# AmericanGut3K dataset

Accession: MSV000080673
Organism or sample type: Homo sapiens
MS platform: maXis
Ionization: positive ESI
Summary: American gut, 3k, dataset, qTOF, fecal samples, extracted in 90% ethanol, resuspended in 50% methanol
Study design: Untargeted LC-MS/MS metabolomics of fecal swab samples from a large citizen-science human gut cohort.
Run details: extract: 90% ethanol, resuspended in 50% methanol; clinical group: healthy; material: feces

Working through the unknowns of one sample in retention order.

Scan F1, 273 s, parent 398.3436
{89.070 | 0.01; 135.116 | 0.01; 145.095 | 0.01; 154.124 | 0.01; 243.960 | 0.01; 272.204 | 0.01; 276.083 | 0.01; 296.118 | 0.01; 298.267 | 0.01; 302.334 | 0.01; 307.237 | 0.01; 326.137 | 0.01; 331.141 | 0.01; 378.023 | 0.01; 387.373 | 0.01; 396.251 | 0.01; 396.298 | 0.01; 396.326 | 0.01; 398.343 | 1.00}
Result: Ion formula probably C27H44NO+. A better scan would help confirm this.

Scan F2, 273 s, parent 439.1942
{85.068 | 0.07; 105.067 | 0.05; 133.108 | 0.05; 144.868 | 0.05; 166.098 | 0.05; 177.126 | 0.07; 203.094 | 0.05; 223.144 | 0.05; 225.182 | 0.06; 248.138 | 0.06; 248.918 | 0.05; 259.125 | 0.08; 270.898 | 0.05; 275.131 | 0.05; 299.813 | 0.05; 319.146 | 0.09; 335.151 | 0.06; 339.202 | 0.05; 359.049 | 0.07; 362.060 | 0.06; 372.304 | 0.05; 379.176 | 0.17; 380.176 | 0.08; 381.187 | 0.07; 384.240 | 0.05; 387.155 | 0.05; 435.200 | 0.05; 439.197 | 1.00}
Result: No confident formula. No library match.

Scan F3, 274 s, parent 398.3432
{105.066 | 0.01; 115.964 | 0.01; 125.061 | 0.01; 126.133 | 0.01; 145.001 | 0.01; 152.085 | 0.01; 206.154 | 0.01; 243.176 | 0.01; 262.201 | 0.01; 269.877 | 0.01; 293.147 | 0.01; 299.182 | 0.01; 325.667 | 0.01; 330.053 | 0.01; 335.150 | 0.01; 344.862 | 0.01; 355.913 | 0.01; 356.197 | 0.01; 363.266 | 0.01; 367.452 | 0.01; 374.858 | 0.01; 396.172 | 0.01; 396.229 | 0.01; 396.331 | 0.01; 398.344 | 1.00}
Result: The ion is C27H44NO+. A better scan would help confirm this.

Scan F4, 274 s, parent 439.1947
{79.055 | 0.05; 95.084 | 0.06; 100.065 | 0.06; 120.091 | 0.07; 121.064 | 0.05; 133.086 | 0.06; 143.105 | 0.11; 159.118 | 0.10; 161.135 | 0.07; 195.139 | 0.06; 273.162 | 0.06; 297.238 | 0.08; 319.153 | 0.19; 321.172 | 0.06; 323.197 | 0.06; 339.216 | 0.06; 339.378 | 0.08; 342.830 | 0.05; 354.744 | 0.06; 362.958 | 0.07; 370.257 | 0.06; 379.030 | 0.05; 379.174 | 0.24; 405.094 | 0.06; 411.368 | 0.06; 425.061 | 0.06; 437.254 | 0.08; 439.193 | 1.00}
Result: Ion formula probably C20H32NaO9+. A better scan would help confirm this.

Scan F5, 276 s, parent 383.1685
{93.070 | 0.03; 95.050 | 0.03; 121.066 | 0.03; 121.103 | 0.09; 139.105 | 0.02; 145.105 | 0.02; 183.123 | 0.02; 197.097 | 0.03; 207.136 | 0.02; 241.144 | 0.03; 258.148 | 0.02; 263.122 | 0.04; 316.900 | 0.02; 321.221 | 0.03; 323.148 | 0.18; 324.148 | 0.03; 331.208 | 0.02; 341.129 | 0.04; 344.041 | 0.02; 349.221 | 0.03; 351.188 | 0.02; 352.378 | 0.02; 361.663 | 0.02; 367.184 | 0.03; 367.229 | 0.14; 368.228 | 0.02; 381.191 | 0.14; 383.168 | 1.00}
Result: Ion formula probably C17H28NaO8+. A better scan would help confirm this.

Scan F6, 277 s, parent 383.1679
{79.055 | 0.03; 81.072 | 0.01; 93.070 | 0.04 C7H9+; 121.067 | 0.03; 121.101 | 0.08 C9H13+; 122.104 | 0.01; 161.098 | 0.01; 171.087 | 0.02; 173.094 | 0.03 C10H14NaO+; 181.124 | 0.02; 225.135 | 0.02; 227.146 | 0.02; 240.165 | 0.01; 241.141 | 0.02 C11H22NaO4+; 263.129 | 0.03 C15H19O4+; 321.167 | 0.07 C16H26NaO5+ (CH2O3 lost); 323.147 | 0.11; 327.228 | 0.01; 331.210 | 0.01; 349.227 | 0.02; 354.699 | 0.01; 357.173 | 0.01; 358.136 | 0.01; 367.227 | 0.02; 380.036 | 0.01; 381.149 | 0.02; 381.188 | 0.18; 383.169 | 1.00 C17H28NaO8+ (precursor)}
Result: Ion formula probably C17H28NaO8+. (p = 0.64)

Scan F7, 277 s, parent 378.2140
{79.054 | 0.43 C6H7+; 80.055 | 0.12; 81.071 | 0.20; 83.047 | 0.07; 93.069 | 0.13 C7H9+; 99.083 | 0.08; 119.088 | 0.07; 120.921 | 0.08; 121.102 | 1.00 C9H13+; 125.096 | 0.08 C8H13O+; 135.119 | 0.12; 161.133 | 0.13; 163.144 | 0.12; 179.146 | 0.11; 231.966 | 0.07; 237.145 | 0.09; 238.166 | 0.10; 251.079 | 0.08; 259.133 | 0.14 C16H19O3+; 275.182 | 0.08; 299.185 | 0.15 C16H27O5+ (CH5NO3 lost); 300.190 | 0.08; 301.164 | 0.72 C15H25O6+ (C2H7NO2 lost); 302.141 | 0.08; 319.146 | 0.22; 321.159 | 0.17; 335.092 | 0.07; 370.660 | 0.07}
Result: Ion C17H32NO8+, likely [M+NH4]+ of C17H28O8; structure open. A better scan would help confirm this. (p = 0.89).
Possible structures for C17H28O8 [M+NH4]+ (probability): 12% [5-acetyloxy-3,3-bis(2-acetyloxyethyl)pentyl] acetate, CC(=O)OCCC(CCOC(C)=O)(CCOC(C)=O)CCOC(C)=O; 9% 4,6,8-triacetyloxynonan-2-yl acetate, CC(=O)OC(C)CC(CC(CC(C)OC(C)=O)OC(C)=O)OC(C)=O; 5% [(2R,3R,4R,5S)-3,4,5-triacetyloxynonan-2-yl] acetate, CCCCC(OC(C)=O)C(OC(C)=O)C(OC(C)=O)C(C)OC(C)=O; 74% not listed

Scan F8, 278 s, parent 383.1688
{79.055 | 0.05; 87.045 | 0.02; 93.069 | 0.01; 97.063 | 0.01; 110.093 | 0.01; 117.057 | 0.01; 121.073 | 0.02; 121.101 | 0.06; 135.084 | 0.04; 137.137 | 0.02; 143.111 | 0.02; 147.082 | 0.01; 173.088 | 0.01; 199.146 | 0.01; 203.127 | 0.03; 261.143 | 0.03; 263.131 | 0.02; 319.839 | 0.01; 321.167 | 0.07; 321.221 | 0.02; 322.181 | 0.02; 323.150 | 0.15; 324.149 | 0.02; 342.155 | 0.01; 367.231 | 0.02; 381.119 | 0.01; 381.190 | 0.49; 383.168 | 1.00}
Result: Ion formula probably C17H28NaO8+. A better scan would help confirm this.

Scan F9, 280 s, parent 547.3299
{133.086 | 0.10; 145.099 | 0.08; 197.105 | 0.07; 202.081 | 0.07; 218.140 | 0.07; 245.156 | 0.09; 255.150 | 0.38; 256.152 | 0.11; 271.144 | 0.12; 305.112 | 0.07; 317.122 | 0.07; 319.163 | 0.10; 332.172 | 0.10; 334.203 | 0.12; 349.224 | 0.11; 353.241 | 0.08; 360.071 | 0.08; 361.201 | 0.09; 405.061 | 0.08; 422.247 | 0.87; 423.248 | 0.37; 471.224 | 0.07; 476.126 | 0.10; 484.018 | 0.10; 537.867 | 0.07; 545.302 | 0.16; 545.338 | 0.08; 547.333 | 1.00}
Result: No confident formula. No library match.

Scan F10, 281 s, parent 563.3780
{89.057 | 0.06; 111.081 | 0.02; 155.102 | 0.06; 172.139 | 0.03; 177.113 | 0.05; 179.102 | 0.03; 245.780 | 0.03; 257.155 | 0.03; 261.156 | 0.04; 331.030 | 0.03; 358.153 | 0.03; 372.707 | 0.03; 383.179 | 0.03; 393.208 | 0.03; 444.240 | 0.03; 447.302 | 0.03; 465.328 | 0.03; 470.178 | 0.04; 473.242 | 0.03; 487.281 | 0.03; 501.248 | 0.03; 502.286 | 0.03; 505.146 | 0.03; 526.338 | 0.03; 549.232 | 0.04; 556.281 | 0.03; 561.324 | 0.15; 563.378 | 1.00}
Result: Ion formula probably C27H56NaO10+. This ion alone may not settle the call.

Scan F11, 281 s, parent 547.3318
{89.060 | 0.17; 138.021 | 0.10; 145.098 | 0.11; 187.086 | 0.10 C11H11N2O+; 255.148 | 0.26 C16H19N2O+; 258.137 | 0.09 C15H18N2O2+•; 259.130 | 0.11 C14H17N3O2+•; 306.197 | 0.09; 322.283 | 0.11 C19H36N3O+; 334.195 | 0.15; 334.692 | 0.11; 391.121 | 0.09; 394.222 | 0.11 C24H30N2O3+•; 405.250 | 0.09; 420.230 | 0.11; 421.237 | 0.22 C27H33O4+; 422.247 | 0.65 C30H32NO+; 422.995 | 0.09; 423.048 | 0.10; 423.249 | 0.24; 443.032 | 0.10; 485.558 | 0.11; 544.353 | 0.10; 545.255 | 0.11; 545.303 | 0.13; 545.349 | 0.09; 545.387 | 0.09; 547.328 | 1.00 C32H43N4O4+ (precursor)}
Result: Ion formula probably C32H43N4O4+. A better scan would help confirm this. (p = 0.57)

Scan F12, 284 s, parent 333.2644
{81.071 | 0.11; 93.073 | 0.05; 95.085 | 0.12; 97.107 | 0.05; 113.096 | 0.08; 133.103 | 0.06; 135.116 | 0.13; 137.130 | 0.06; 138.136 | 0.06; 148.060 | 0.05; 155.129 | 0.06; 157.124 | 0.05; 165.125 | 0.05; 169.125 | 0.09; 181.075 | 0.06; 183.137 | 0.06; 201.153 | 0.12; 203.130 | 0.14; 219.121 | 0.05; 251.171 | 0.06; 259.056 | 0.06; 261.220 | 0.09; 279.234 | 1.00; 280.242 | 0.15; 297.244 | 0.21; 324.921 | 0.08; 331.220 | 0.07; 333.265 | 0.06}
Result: Ion formula probably C18H37O5+. A better scan would help confirm this.

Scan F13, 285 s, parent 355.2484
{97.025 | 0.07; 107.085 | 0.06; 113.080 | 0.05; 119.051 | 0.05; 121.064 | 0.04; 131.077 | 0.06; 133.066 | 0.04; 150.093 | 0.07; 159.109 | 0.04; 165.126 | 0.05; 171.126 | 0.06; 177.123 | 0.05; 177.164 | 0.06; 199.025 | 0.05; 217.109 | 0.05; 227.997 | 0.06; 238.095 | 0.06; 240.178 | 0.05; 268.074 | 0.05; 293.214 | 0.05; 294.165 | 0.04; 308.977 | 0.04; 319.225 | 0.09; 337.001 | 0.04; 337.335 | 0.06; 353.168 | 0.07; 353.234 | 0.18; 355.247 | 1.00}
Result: Neutral losses: 2 H2O to 319.225. Fragments with one fitting formula: 107.085 C8H11+. No confident formula. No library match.

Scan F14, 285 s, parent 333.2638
{81.070 | 0.07 C6H9+; 85.103 | 0.08; 93.074 | 0.07; 95.087 | 0.12; 107.090 | 0.05; 123.116 | 0.06 C9H15+; 127.113 | 0.11; 131.085 | 0.07 C10H11+; 133.101 | 0.06; 135.118 | 0.09; 149.132 | 0.05 C11H17+; 160.075 | 0.05; 163.120 | 0.07; 167.147 | 0.05; 169.129 | 0.07; 181.128 | 0.06; 183.137 | 0.07 C11H19O2+; 185.117 | 0.08; 187.134 | 0.05; 201.146 | 0.07; 203.130 | 0.11; 212.902 | 0.06; 223.168 | 0.06; 230.068 | 0.05; 261.220 | 0.06 C18H29O+ (H8O4 lost); 279.233 | 1.00 C18H31O2+ (3 H2O lost); 280.238 | 0.18; 297.239 | 0.09}
Result: Ion C18H37O5+, likely [M+H]+ of C18H36O5; structure open. A better scan would help confirm this. (p = 0.76).
Possible structures for C18H36O5 [M+H]+ (probability): 13% Isophloionolic acid, O=C(O)CCCCCCCC(O)C(O)CCCCCCCCO; 5% 9,10,13-trihydroxystearic acid, CCCCCC(O)CCC(O)C(O)CCCCCCCC(=O)O; 4% 9,10,12-trihydroxyoctadecanoic acid, CCCCCCC(O)CC(O)C(O)CCCCCCCC(=O)O; 78% not listed

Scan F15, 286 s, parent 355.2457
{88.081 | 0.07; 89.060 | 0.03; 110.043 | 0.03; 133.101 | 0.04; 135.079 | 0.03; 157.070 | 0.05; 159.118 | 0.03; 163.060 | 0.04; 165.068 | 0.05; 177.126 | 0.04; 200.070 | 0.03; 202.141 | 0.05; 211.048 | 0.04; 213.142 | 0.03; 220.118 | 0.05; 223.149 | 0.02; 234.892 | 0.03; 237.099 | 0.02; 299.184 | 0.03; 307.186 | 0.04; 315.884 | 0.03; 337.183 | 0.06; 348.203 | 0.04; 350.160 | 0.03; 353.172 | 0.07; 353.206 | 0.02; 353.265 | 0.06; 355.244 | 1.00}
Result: Ion formula probably C18H36NaO5+. This ion alone may not settle the call.

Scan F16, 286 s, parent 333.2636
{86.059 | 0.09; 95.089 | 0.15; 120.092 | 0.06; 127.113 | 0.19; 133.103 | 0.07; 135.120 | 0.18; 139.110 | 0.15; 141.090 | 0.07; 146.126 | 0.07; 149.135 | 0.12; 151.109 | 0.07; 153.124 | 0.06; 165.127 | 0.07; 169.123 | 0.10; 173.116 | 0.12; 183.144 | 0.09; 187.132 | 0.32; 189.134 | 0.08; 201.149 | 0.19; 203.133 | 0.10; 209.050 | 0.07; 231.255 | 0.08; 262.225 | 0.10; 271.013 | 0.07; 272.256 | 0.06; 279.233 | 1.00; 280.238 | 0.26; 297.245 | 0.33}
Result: Ion C18H37O5+, likely [M+H]+ of C18H36O5; structure open.

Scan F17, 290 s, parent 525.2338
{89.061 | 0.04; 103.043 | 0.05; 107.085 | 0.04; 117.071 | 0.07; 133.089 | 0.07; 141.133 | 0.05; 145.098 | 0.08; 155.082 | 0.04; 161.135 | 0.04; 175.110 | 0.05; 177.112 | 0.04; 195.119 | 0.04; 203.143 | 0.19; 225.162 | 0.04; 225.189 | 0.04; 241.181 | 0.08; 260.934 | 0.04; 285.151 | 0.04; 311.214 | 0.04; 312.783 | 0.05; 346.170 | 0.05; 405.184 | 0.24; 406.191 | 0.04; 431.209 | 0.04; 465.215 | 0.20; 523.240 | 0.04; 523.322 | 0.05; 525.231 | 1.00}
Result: Ion formula probably C24H38NaO11+. A better scan would help confirm this.

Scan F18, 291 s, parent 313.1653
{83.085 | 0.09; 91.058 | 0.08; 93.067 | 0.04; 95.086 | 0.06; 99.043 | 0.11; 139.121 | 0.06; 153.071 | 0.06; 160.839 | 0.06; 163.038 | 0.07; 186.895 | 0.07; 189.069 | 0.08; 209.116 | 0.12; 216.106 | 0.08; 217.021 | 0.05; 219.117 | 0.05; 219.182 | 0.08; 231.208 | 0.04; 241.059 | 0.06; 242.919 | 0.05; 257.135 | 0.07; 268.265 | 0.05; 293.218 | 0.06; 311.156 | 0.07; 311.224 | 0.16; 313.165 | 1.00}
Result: Fragments with one fitting formula: 95.086 C7H11+, 83.085 C6H11+. No confident formula. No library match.

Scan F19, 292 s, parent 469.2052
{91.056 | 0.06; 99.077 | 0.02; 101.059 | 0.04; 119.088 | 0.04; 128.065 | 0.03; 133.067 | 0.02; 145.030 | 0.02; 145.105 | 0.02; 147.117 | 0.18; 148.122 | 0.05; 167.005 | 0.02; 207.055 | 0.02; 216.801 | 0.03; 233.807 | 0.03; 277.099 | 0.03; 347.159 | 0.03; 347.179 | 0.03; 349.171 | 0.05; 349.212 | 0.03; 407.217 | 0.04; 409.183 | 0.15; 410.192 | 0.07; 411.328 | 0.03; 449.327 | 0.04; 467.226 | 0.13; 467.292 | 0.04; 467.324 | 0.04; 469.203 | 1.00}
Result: Ion formula probably C21H34NaO10+. A better scan would help confirm this.
